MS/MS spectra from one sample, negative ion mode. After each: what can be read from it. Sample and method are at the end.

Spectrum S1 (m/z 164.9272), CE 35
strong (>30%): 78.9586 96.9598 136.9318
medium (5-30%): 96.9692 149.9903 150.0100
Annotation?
Likely inorganic or metal-containing ion. The spectrum may be mixed. It comes off at 13.1 min.

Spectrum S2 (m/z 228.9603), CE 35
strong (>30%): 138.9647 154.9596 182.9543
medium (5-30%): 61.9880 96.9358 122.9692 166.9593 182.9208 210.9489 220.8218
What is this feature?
Likely inorganic or metal-containing ion. It comes off at 13.0 min.

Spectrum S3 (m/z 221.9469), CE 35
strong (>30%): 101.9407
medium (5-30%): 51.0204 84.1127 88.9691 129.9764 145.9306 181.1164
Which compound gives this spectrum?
Likely inorganic or metal-containing ion. It comes off at 13.0 min.

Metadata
Species: Vibrio cholerae
MS platform: Thermo Fusion Orbitrap
This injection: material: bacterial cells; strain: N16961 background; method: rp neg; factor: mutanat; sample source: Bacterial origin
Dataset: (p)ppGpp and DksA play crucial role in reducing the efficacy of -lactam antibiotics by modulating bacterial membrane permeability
